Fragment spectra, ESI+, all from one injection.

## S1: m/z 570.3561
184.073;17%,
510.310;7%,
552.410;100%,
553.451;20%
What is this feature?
Best ion formula, uncertain: C30H53NO7P+. This scan alone may not settle the call. Much of the strong signal is not assigned to this ion. RT 7.3 min.

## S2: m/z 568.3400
509.266;100% <C25H43NaO7P+>,
551.389;5%
Which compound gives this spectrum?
Best ion formula, uncertain: C28H52NNaO7P+. Likely class: Glycerophospholipids. This scan alone may not settle the call. RT 7.3 min.

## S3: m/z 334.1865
91.054;33% <C7H7+>,
97.065;60% <C6H9O+>,
99.044;33% <C5H7O2+>,
101.060;40% <C5H9O2+>,
109.065;13% <C7H9O+>,
113.060;26% <C6H9O2+>,
115.075;23% <C6H11O2+>,
119.085;17% <C9H11+>,
123.080;21% <C8H11O+>,
128.015;13%,
131.070;24% <C6H11O3+>,
169.085;20% <C9H13O3+>,
172.067;12%,
215.128;100% <C11H19O4+>,
241.272;46%,
271.848;12%,
286.714;14%,
316.219;15%
Identity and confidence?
C15H28NO7+; most likely C15H24O7 as [M+NH4]+. No structure assigned. This scan alone may not settle the call. RT 7.3 min.

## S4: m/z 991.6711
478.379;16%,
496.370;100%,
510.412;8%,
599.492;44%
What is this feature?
Composition C48H101N2O14P2+; not identified further. This scan alone may not settle the call. RT 7.6 min.

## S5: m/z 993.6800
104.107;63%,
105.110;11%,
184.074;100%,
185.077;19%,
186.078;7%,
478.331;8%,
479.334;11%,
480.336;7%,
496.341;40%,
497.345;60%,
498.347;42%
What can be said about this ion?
Best ion formula, uncertain: C48H101N2O14P2+. The selected precursor is its M+2 isotope peak. RT 7.6 min.

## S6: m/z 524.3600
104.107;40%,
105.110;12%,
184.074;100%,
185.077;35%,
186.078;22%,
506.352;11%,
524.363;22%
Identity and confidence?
Best ion formula, uncertain: C26H53NO7P+. The selected precursor is its M+2 isotope peak. RT 7.8 min.

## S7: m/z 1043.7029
104.107;54% <C5H14NO+>,
184.074;97% <C5H15NO4P+>,
504.346;18%,
522.357;100%,
523.359;19%
What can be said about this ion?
Composition C52H105N2O14P2+; not identified further. Likely class: Glycerophospholipids. RT 7.8 min.

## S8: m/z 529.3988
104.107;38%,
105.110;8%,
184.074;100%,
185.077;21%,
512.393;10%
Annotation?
Small ions: 104.107 C5H14NO+. Formula candidates: C25H58N2O7P+ (score 0.19, explains 87%). RT 7.8 min.

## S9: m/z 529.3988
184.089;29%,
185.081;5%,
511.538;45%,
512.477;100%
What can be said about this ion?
Best ion formula, uncertain: C32H53N2O4+. This scan alone may not settle the call. Much of the strong signal is not assigned to this ion. RT 7.8 min.

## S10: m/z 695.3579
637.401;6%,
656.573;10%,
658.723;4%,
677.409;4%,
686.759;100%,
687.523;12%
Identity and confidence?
Best ion formula, uncertain: C35H57N2O8P2+. Another ion of the same compound would help confirm this. Much of the strong signal is not assigned to this ion. RT 7.9 min.

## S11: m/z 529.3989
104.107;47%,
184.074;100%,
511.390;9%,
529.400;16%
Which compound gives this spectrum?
Small ions: 104.107 C5H14NO+. Formula candidates: C25H58N2O7P+ (score 0.23, explains 100%). RT 7.9 min.

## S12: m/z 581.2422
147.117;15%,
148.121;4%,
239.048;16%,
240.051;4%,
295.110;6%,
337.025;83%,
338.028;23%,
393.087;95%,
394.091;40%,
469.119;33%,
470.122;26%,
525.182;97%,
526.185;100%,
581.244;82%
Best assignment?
Mass differences fit C4H8 to 525.182. Small ions: 147.117 C11H15+. RT 8.0 min.

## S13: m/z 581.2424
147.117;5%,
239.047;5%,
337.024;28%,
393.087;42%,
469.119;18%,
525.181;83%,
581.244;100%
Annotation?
Mass differences fit C4H8 to 525.181. Small ions: 147.117 C11H15+. Formula candidates: C29H43O8P2+ (score 0.21, explains 100%). RT 8.0 min.

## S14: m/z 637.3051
337.024;6% <C11H15O8P2+>,
393.087;16% <C15H23O8P2+>,
469.117;5% <C21H27O8P2+>,
525.181;37% <C25H35O8P2+>,
581.243;100% <C29H43O8P2+>,
637.306;13% <C33H51O8P2+ precursor>
Best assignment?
Best ion formula, uncertain: C33H51O8P2+. Another ion of the same compound would help confirm this. RT 8.0 min.

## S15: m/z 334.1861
97.065;79% <C6H9O+>,
99.044;61% <C5H7O2+>,
101.060;44% <C5H9O2+>,
109.064;39% <C7H9O+>,
111.043;23% <C6H7O2+>,
113.060;36% <C6H9O2+>,
115.075;24% <C6H11O2+>,
123.117;17% <C9H15+>,
131.070;35% <C6H11O3+>,
137.095;25%,
157.085;24% <C8H13O3+>,
169.086;29% <C9H13O3+>,
215.128;100% <C11H19O4+>,
233.000;16%,
241.272;35%,
306.997;16%,
316.190;24%,
316.228;23%
Best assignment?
Best ion formula, uncertain: C15H28NO7+. This spectrum alone may not be enough to confirm it. RT 8.2 min.

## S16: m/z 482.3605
104.107;100% <C5H14NO+>,
125.000;4% <C2H6O4P+>,
184.074;22% <C5H15NO4P+>,
482.361;66% <C24H53NO6P+ precursor>
Annotation?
Likely the lipid LPC O-16:0 (C24H52NO6P, [M+H]+). RT 8.2 min.

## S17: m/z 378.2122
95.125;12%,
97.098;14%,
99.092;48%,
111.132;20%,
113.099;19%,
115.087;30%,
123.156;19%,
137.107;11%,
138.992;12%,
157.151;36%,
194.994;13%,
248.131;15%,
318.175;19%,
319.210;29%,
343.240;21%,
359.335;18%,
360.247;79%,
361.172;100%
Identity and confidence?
Small ions: 137.107 C8H13N2+, 115.087 C5H11N2O+, 99.092 C5H11N2+. RT 8.3 min.

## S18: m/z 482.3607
104.107;100% <C5H14NO+>,
125.000;4% <C2H6O4P+>,
184.074;20% <C5H15NO4P+>,
482.361;57% <C24H53NO6P+ precursor>
Identity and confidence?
Likely the lipid LPC O-16:0 (C24H52NO6P, [M+H]+). RT 8.4 min.

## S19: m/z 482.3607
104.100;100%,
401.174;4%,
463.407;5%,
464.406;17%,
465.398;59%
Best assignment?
Composition C24H53NO6P+; not identified further. This scan alone may not settle the call. Much of the strong signal is not assigned to this ion. RT 8.4 min.

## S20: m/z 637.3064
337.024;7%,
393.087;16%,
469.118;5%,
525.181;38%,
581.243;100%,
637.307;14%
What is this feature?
Mass differences fit C4H8 to 581.243. Formula candidates: C29H49O15+ (score 0.88, explains 92%). If right, neutral C29H48O15, [M+H]+. Under C29H49O15+: main product ions: 581.243 C25H41O15+, 525.181 C21H33O15+, 469.118 C17H25O15+, 393.087 C11H21O15+, 337.024 C7H13O15+. RT 8.4 min.

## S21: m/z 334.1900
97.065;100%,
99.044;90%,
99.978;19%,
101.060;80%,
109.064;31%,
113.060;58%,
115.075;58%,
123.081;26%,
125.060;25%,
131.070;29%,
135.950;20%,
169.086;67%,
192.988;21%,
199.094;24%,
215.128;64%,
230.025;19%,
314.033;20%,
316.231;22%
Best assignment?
Small ions: 125.060 C7H9O2+, 123.081 C8H11O+, 115.075 C6H11O2+, 113.060 C6H9O2+, 97.065 C6H9O+. RT 8.4 min.

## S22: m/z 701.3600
189.031;5% <C7H10O4P+>,
241.063;13% <C11H14O4P+>,
245.094;22% <C11H18O4P+>,
401.209;100% <C20H34O6P+>,
701.359;8% <C35H59O10P2+ precursor>
Best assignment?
Best ion formula, uncertain: C35H59O10P2+. RT 8.5 min.

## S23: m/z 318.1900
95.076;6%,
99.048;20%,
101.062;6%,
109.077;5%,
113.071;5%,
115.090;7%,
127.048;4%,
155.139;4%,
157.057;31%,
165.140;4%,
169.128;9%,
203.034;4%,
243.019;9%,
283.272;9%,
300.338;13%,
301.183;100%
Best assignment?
Composition C15H28NO6+; not identified further. This scan alone may not settle the call. Much of the strong signal is not assigned to this ion. RT 8.5 min.

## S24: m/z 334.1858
90.041;14%,
91.054;19% <C7H7+>,
92.059;16%,
95.085;24% <C7H11+>,
97.064;84% <C6H9O+>,
99.044;64% <C5H7O2+>,
101.060;31% <C5H9O2+>,
102.005;17%,
109.065;19% <C7H9O+>,
113.060;39% <C6H9O2+>,
115.075;44% <C6H11O2+>,
123.080;27% <C8H11O+>,
131.070;38% <C6H11O3+>,
169.086;41% <C9H13O3+>,
174.863;15%,
197.229;14%,
215.128;100% <C11H19O4+>,
241.271;27%
Annotation?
Best ion formula, uncertain: C15H28NO7+. This spectrum alone may not be enough to confirm it. RT 8.6 min.

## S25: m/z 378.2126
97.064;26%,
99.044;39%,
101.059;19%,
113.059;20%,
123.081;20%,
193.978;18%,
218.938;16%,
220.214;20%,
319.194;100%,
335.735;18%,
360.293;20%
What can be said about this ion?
Best ion formula, uncertain: C17H32NO8+. This scan alone may not settle the call. RT 8.6 min.

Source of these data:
Acquired on: LTQ Velos ETD
Method: LC-MS/MS lipidomics positive mode
Run type: pooled QC
Title: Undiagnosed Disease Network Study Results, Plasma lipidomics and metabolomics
